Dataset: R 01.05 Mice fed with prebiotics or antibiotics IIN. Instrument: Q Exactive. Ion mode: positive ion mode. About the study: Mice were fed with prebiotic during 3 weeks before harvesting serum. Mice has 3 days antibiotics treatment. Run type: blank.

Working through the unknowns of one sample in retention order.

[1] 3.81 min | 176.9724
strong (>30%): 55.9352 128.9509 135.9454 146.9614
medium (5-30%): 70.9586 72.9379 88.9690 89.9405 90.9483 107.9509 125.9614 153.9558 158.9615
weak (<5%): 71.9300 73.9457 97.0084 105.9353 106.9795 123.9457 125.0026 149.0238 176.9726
Reads as inorganic or metal-containing ion.

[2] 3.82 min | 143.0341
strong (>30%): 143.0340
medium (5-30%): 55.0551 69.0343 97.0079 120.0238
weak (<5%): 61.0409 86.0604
Mass differences fit C2H2O3 to 69.0343.

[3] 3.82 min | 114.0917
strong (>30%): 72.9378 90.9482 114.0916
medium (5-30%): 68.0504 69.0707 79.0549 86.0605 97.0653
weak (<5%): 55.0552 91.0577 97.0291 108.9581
Ion formula C6H12NO+; adduct and structure open.

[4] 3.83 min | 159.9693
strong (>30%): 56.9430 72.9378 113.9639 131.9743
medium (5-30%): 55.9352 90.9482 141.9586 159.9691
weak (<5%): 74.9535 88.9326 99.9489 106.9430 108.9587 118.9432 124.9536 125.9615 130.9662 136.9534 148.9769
Reads as inorganic or metal-containing ion.

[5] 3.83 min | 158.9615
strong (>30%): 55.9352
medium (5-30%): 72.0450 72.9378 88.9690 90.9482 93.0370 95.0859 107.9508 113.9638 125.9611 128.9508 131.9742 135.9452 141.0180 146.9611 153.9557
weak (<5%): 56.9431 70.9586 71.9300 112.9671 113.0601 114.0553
Reads as inorganic or metal-containing ion.

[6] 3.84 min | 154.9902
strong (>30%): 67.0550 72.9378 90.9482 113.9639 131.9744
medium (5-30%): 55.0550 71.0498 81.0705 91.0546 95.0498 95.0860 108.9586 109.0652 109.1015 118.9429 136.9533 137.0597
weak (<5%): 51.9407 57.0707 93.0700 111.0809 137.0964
Likely iron adduct ion: FeC4H7N2O+.

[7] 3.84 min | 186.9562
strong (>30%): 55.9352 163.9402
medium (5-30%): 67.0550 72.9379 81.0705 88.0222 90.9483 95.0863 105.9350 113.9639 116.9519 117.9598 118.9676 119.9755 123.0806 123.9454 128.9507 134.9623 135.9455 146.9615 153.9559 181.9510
Reads as inorganic or metal-containing ion.

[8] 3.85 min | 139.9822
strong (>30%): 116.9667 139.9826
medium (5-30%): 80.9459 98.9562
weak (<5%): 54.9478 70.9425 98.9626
Reads as inorganic or metal-containing ion.
